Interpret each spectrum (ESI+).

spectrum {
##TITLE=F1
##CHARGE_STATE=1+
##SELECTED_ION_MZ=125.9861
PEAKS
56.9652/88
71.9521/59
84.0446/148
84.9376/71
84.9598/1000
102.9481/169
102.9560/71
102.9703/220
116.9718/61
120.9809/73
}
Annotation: Likely inorganic or metal-containing ion. RT 617 s.

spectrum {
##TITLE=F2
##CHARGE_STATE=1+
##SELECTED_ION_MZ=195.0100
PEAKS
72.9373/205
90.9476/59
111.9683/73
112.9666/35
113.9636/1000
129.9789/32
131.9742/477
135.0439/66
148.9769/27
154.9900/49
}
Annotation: Likely inorganic or metal-containing ion. RT 620 s.

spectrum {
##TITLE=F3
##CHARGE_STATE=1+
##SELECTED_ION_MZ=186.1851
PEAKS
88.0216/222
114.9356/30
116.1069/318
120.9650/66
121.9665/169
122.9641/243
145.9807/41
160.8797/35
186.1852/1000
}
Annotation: Composition C11H24NO+; not identified further. A better scan would help confirm this. RT 628 s.

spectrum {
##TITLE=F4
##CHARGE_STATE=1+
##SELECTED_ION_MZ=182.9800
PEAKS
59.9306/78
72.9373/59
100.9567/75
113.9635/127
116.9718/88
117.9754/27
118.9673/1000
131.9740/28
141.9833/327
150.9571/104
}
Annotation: Likely inorganic or metal-containing ion. RT 645 s.

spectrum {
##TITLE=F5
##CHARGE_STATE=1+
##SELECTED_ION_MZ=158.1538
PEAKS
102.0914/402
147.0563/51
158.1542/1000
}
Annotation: C9H20NO+; most likely C9H19NO as [M+H]+. No structure assigned. A better scan would help confirm this. RT 652 s.
Chance of each structure for C9H19NO [M+H]+: N-tert-butyl-2,2-dimethylpropanamide, CC(C)(C)NC(=O)C(C)(C)C, p=8%; 1-(tert-butylamino)pentan-2-one, CCCC(=O)CNC(C)(C)C, p=4%; 3-(tert-butylamino)pentan-2-one, CCC(NC(C)(C)C)C(C)=O, p=4%; other, p=84%
Assigned peaks: 102.0914 = C5H12NO+ loss of C4H8; 158.1542 = precursor

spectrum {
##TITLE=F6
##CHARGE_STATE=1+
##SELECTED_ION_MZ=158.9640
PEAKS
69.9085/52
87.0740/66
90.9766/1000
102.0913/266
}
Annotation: Likely inorganic or metal-containing ion. RT 799 s.

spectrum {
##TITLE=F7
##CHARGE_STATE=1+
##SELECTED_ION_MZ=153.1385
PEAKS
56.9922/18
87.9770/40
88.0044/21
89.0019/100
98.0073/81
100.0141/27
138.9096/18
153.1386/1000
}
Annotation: Best ion formula, uncertain: C9H17N2+. This ion alone may not settle the call. RT 818 s.

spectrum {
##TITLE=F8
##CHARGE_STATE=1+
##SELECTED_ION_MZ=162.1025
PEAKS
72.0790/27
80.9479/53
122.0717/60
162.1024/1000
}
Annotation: C9H12N3+; most likely C9H11N3 as [M+H]+. No structure assigned. RT 825 s.

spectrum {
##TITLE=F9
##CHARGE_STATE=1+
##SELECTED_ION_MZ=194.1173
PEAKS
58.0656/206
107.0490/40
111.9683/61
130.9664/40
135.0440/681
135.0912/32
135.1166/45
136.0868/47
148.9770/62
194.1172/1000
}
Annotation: Composition C11H16NO2+; not identified further. A better scan would help confirm this. RT 832 s.
Chance of each structure for C11H16NO2 [M]+: (4-carboxyphenyl)methyl-trimethylazanium, C[N+](C)(C)Cc1ccc(C(=O)O)cc1, p=34%; other, p=66%
Assigned peaks: 58.0656 = C3H8N+; 107.0490 = C7H7O+ loss of C4H9NO; 135.0440 = C8H7O2+ loss of C3H9N; 135.1166 = C10H15+ loss of CHNO2; 194.1172 = precursor

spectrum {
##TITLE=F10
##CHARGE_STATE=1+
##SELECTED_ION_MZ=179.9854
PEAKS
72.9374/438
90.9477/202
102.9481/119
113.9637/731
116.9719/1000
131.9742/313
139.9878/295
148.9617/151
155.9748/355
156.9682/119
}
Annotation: Likely inorganic or metal-containing ion. RT 833 s.

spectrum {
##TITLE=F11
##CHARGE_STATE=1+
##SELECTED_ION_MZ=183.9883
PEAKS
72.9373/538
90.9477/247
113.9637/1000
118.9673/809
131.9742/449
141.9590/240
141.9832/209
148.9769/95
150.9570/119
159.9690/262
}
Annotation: Likely inorganic or metal-containing ion. RT 857 s.

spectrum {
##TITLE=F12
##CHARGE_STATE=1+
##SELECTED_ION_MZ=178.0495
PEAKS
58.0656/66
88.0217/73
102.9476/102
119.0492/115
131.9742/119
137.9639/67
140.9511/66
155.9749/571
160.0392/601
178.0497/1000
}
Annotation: Composition C9H8NO3+; not identified further. RT 892 s.

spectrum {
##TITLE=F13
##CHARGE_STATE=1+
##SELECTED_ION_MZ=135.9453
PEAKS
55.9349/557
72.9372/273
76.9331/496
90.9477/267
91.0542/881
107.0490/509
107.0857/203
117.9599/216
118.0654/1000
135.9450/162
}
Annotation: Likely inorganic or metal-containing ion. RT 907 s.

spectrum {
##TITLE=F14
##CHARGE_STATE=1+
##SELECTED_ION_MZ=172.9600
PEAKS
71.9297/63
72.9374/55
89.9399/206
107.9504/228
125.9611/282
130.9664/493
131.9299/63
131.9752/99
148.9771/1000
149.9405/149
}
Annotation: Likely inorganic or metal-containing ion. RT 928 s.

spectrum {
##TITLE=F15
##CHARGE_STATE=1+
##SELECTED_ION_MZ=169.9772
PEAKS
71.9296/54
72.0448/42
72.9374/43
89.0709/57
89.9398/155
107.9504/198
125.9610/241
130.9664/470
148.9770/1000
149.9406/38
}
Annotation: Likely inorganic or metal-containing ion. RT 940 s.

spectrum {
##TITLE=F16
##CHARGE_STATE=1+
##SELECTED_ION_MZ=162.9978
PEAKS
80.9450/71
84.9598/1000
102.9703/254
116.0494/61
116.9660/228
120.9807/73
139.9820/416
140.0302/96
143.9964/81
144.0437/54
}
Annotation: Likely inorganic or metal-containing ion. RT 945 s.

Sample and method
Acquired on: Q Exactive
Study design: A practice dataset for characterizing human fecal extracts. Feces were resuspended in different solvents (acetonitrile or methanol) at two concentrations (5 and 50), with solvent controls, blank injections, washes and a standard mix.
Run type: blank
Data set: Fecal characterization test dataset
Tags: feces
